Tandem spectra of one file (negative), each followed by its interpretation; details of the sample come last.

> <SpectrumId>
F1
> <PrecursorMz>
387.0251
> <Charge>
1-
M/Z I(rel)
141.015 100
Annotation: Probably not a sample metabolite as such: salt cluster ion, C10H15O10Na4-. Retention time: 715 s. Collision energy 30.

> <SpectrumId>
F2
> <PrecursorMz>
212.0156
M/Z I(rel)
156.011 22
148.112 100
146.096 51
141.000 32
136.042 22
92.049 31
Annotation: Not annotated. The spectrum may be mixed. Retention time: 716 s. Collision energy 30.

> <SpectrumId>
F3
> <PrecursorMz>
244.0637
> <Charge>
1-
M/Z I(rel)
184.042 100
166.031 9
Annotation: Composition C10H14NO4S-; not identified further. This scan alone may not settle the call. Retention time: 716 s. Collision energy 30.
Annotated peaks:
166.031: C8H8NOS- (C2H6O3 lost)
184.042: C8H10NO2S- (C2H4O2 lost)

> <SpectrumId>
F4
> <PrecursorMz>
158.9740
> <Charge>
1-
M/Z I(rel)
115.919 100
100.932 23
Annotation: Reads as inorganic or metal-containing ion. Retention time: 716 s. Collision energy 30.

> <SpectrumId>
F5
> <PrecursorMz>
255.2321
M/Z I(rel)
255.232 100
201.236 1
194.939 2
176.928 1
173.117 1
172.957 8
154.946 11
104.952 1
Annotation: Tentative composition C16H31O2-. Retention time: 717 s. Collision energy 30.

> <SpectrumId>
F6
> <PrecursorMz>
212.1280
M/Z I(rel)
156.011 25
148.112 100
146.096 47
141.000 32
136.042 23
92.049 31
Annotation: Mass differences fit CH2O2 + H2O to 148.112. The spectrum may be mixed. Retention time: 717 s. Collision energy 30.

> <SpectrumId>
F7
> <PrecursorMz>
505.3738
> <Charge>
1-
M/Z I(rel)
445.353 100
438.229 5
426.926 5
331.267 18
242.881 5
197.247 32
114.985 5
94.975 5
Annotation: Tentative composition C27H53O8-. This scan alone may not settle the call. Retention time: 717 s. Collision energy 30.

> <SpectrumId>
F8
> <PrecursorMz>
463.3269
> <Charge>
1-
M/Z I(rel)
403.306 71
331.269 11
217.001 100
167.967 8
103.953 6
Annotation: Tentative composition C24H47O8-. This scan alone may not settle the call. Much of the strong signal is not assigned to this ion. Retention time: 717 s. Collision energy 30.

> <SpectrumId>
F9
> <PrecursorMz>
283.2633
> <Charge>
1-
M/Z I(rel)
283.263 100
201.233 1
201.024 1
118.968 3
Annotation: Composition C18H35O2-; not identified further. Retention time: 717 s. Collision energy 30.

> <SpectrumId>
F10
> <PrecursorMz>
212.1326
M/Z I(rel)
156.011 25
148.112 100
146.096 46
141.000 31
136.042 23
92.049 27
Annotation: Unknown. The spectrum may be mixed. Retention time: 717 s. Collision energy 30.

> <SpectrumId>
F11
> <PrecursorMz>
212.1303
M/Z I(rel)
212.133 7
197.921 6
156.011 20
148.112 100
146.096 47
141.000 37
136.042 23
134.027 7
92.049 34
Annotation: No annotation. The spectrum may be mixed. Retention time: 718 s. Collision energy 30.

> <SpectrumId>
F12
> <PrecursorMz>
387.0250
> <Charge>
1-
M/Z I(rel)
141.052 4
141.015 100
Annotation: Probably not a sample metabolite as such: salt cluster ion, C10H15O10Na4-. Retention time: 718 s. Collision energy 30.

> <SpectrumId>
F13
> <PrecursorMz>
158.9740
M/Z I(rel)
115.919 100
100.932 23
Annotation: Reads as inorganic or metal-containing ion. Retention time: 719 s. Collision energy 30.

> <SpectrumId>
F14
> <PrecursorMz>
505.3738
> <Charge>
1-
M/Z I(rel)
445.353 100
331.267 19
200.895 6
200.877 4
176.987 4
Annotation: Composition C27H53O8-; not identified further. This scan alone may not settle the call. Retention time: 719 s. Collision energy 30.

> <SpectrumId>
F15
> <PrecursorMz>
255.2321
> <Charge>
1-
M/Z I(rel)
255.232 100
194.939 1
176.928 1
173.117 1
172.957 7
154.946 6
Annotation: Tentative composition C16H31O2-. Retention time: 720 s. Collision energy 30.

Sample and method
Organism or sample type: Homo sapiens
Mass spectrometer: Thermo Q Exactive Plus Orbitrap
Preparation in this study: 20 uL jejunum supernatant, biphasic liquid-liquid extraction; HILIC and CSH LC-MS/MS in positive and negative modes on Q Exactive Plus; MS-DIAL processing.
Time: time point 11
Material: jejunum lumen supernatant
Method: CSH, negative mode
This injection: factor: Time point 11
Dataset: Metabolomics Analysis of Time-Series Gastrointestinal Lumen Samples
